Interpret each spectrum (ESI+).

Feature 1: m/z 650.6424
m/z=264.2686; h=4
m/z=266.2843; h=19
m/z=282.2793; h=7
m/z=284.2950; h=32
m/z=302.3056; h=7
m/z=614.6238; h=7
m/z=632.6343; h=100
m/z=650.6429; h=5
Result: Tentatively the lipid Cer 42:1;O2 (C42H83NO3, [M+H]+). RT = 24.7 min.
Assigned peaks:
- 650.6429 = C42H84NO3+ (precursor)
- 632.6343 = C42H82NO2+ loss of H2O
- 614.6238 = C42H80NO+ loss of 2 H2O
- 302.3056 = C18H40NO2+
- 284.2950 = C18H38NO+
- 282.2793 = C18H36NO+
- 266.2843 = C18H36N+
- 264.2686 = C18H34N+

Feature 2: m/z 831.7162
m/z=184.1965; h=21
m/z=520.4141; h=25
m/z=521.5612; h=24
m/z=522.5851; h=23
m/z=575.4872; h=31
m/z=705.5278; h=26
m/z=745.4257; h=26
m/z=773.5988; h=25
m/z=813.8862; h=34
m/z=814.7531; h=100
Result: Composition C51H95N2O6+; not identified further. This ion alone may not settle the call. RT = 26.1 min

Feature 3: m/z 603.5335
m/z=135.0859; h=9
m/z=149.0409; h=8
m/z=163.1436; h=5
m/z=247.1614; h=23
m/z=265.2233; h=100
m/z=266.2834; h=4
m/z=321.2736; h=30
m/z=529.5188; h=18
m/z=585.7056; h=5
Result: Composition C39H71O4+; not identified further. A better scan would help confirm this. Some main peaks are unassigned, so the spectrum may be mixed. RT = 25.4 min

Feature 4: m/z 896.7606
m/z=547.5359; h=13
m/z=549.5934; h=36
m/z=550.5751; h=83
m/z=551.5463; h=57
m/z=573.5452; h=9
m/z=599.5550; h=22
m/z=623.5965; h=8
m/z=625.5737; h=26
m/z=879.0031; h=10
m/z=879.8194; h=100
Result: Ion formula probably C57H100NO6+. The selected precursor is its M+2 isotope peak. RT = 26.7 min

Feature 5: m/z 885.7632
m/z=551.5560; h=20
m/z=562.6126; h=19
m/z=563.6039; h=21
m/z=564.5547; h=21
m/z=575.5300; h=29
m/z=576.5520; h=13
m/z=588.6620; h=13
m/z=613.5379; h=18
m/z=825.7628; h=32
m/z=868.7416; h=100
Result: Ion formula probably C55H101N2O6+. This ion alone may not settle the call. RT = 26.7 min.
Assigned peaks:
- 868.7416 = C55H98NO6+ loss of NH3
- 613.5379 = C37H73O6+
- 576.5520 = C41H70N+
- 551.5560 = C40H71+

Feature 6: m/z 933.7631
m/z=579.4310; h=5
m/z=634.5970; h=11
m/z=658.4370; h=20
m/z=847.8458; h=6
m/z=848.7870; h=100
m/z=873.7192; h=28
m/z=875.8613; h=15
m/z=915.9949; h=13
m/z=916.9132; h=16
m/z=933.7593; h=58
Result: Composition C59H101N2O6+; not identified further. This ion alone may not settle the call. Some main peaks are unassigned, so the spectrum may be mixed. RT = 26.2 min

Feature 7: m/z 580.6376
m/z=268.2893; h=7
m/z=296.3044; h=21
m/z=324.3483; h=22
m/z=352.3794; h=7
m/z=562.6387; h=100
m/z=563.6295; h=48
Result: Ion formula probably C39H82NO+. A better scan would help confirm this. RT = 26.1 min

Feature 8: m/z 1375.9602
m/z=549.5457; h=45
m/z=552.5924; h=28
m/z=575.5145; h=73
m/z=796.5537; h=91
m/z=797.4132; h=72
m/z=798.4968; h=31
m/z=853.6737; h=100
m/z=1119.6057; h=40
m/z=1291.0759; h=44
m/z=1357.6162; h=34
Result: Ion formula probably C75H141O17P2+. This ion alone may not settle the call. Some main peaks are unassigned, so the spectrum may be mixed. RT = 24.9 min

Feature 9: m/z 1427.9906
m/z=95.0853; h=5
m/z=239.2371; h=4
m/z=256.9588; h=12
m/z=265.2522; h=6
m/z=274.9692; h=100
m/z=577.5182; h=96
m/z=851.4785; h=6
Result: Ion formula probably C79H145O17P2+. The call may need more than this one scan. RT = 25.8 min

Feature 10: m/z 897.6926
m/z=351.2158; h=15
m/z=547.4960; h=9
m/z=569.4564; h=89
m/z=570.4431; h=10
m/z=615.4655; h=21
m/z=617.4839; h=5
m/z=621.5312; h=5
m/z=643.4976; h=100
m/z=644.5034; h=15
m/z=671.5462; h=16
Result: Composition C57H94NaO6+; not identified further. A better scan would help confirm this. RT = 26.2 min

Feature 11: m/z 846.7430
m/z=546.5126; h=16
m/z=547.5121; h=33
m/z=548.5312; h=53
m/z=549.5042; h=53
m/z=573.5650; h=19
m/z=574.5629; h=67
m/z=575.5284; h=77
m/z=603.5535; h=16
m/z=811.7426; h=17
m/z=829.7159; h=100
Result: Composition C53H98NO6+; not identified further. Likely class: Glycerolipids. The selected precursor is its M+2 isotope peak. RT = 26.6 min

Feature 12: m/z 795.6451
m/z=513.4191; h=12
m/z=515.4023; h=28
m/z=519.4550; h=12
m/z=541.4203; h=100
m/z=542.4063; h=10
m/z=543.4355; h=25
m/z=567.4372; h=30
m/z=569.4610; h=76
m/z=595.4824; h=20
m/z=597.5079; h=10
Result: Likely formula C49H88O6 ([M+Na]+, ion C49H88NaO6+). RT = 26.1 min

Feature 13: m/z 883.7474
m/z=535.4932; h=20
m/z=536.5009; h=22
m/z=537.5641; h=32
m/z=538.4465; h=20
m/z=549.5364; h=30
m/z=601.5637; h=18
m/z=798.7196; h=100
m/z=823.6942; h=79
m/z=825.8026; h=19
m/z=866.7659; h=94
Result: Ion formula probably C55H99N2O6+. This ion alone may not settle the call. RT = 26.4 min.
Assigned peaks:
- 823.6942 = C52H91N2O5+ loss of C3H8O
- 798.7196 = C51H94N2O4+•
- 549.5364 = C35H69N2O2+
- 538.4465 = C32H60NO5+

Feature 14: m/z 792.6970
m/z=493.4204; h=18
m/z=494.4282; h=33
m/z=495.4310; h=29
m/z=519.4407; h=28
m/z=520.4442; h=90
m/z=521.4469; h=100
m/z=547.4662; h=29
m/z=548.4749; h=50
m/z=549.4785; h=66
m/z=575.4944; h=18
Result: Composition C49H92NO6+; not identified further. The selected precursor is its M+2 isotope peak. RT = 26.0 min

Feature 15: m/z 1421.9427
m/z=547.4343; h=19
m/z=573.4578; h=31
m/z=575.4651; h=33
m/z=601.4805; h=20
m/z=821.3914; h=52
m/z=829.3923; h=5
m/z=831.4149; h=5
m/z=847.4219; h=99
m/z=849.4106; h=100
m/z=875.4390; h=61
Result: Ion formula probably C77H140NaO17P2+. This ion alone may not settle the call. Some main peaks are unassigned, so the spectrum may be mixed. RT = 24.6 min

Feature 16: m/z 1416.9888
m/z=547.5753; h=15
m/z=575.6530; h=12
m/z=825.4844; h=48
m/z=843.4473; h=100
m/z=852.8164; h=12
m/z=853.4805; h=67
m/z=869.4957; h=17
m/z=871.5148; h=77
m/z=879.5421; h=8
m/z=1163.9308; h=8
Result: Ion formula probably C77H144NO17P2+. A better scan would help confirm this. Some main peaks are unassigned, so the spectrum may be mixed. RT = 24.5 min

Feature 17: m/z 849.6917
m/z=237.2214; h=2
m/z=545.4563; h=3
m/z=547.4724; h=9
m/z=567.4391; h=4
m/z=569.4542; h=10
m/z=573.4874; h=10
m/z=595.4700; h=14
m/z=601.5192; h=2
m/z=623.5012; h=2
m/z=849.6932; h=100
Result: Ion formula probably C53H94NaO6+. RT = 26.6 min.
Assigned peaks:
- 849.6932 = C53H94NaO6+ (precursor)
- 601.5192 = C39H69O4+
- 573.4874 = C37H65O4+
- 547.4724 = C35H63O4+
- 545.4563 = C35H61O4+
- 237.2214 = C16H29O+

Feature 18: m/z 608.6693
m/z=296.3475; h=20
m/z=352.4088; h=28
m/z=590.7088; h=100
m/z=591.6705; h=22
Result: Ion formula probably C41H86NO+. RT = 26.8 min

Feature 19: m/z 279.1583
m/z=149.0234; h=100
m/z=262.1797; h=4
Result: Likely formula C16H22O4 ([M+H]+, ion C16H23O4+). Likely class: Benzene and substituted derivatives. RT = 24.2 min.
Assigned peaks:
- 149.0234 = C8H5O3+ loss of C8H18O
Structure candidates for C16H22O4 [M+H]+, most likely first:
- Diisobutyl phthalate, CC(C)COC(=O)c1ccccc1C(=O)OCC(C)C 29%
- Dibutyl phthalate, CCCCOC(=O)c1ccccc1C(=O)OCCCC 8%
- Octyl hydrogen phthalate, CCCCCCCCOC(=O)c1ccccc1C(=O)O 5%
- none of these 58%

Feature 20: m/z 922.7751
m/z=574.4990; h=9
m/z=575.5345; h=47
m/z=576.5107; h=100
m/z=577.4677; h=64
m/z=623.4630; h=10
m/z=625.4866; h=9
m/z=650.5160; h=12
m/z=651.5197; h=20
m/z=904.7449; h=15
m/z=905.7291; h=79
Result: Ion formula probably C59H102NO6+. The selected precursor is its M+2 isotope peak. RT = 26.8 min

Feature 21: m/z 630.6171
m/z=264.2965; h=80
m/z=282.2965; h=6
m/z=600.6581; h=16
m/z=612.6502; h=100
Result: Composition C42H80NO2+; not identified further. A better scan would help confirm this. Some main peaks are unassigned, so the spectrum may be mixed. RT = 24.3 min

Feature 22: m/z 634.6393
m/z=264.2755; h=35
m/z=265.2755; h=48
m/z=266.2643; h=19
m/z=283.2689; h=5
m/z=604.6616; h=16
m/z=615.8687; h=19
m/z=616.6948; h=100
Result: Ion formula probably C42H82NO2+. The selected precursor is its M+2 isotope peak. RT = 25.2 min

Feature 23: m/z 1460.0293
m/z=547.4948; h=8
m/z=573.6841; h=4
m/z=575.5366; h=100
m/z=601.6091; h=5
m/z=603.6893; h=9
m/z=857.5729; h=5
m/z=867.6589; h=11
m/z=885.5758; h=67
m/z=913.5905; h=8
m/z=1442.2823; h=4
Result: Ion formula probably C79H149N2O17P2+. This ion alone may not settle the call. Some main peaks are unassigned, so the spectrum may be mixed. RT = 24.9 min

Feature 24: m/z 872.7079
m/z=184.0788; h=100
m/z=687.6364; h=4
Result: Composition C50H99NO8P+; not identified further. Some main peaks are unassigned, so the spectrum may be mixed. RT = 25.1 min

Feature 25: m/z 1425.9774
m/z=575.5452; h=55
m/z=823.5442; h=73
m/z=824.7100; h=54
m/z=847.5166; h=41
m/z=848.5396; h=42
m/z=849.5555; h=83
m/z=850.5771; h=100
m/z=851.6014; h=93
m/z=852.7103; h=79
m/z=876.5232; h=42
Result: Ion formula probably C77H144NaO17P2+. A better scan would help confirm this. Some main peaks are unassigned, so the spectrum may be mixed. RT = 24.6 min

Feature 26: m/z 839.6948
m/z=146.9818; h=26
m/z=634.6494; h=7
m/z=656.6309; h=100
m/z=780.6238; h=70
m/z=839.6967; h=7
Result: Likely formula C47H97N2O6P ([M+Na]+, ion C47H97N2NaO6P+). Likely class: Sphingolipids. RT = 24.5 min.
Assigned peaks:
- 839.6967 = C47H97N2NaO6P+ (precursor)
- 780.6238 = C44H88NNaO6P+ loss of C3H9N
- 634.6494 = C42H84NO2+
- 146.9818 = C2H5NaO4P+

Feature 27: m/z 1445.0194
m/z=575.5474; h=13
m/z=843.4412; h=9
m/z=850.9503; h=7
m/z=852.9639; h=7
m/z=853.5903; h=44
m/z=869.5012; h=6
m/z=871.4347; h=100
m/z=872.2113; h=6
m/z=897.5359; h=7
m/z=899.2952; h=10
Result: Ion formula probably C79H148NO17P2+. Some main peaks are unassigned, so the spectrum may be mixed. RT = 25.0 min

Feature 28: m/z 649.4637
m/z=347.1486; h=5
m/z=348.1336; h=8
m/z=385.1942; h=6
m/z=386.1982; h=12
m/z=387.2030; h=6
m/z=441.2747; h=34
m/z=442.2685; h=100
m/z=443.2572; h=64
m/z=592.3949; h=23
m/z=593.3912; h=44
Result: Ion formula probably C42H64O3P+. The selected precursor is its M+2 isotope peak. RT = 24.6 min

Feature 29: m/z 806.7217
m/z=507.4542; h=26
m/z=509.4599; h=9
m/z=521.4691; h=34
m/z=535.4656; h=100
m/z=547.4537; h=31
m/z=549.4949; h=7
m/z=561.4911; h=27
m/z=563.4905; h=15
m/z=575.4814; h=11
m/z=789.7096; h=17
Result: Composition C50H96NO6+; not identified further. Some main peaks are unassigned, so the spectrum may be mixed. RT = 26.7 min

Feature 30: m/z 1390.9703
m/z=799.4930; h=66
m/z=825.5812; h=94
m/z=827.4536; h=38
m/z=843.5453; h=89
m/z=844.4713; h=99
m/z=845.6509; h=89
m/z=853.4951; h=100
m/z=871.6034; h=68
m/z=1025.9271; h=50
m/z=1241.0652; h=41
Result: Ion formula probably C75H142NO17P2+. Some main peaks are unassigned, so the spectrum may be mixed. RT = 24.4 min

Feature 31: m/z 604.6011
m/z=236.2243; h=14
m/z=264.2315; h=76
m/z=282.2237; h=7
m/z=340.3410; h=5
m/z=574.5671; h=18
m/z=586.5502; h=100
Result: Composition C40H78NO2+; not identified further. A better scan would help confirm this. Some main peaks are unassigned, so the spectrum may be mixed. RT = 24.4 min

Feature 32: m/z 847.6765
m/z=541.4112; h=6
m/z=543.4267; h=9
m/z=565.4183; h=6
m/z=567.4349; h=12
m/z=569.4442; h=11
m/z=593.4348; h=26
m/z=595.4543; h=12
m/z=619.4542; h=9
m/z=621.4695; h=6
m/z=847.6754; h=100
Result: Composition C53H92NaO6+; not identified further. This ion alone may not settle the call. RT = 26.4 min

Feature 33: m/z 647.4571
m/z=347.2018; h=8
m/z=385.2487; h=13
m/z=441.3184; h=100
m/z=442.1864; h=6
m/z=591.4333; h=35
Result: Composition C42H64O3P+; not identified further. A better scan would help confirm this. RT = 24.5 min

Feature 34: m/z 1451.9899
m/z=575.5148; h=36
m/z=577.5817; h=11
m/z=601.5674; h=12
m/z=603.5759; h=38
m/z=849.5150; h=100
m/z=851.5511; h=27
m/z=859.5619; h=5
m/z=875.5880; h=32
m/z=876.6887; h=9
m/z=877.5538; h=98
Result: Ion formula probably C79H146NaO17P2+. A better scan would help confirm this. Some main peaks are unassigned, so the spectrum may be mixed. RT = 25.4 min

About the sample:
Organism or sample type: Homo sapiens
Instrument: LTQ Orbitrap Velos
Time: 48 h post infection
Material: cultured cells (lipid extract)
Treatment: mock infection
Method: positive ion mode lipidomics, LC-MS/MS
Strain: Huh7 cell line
Title: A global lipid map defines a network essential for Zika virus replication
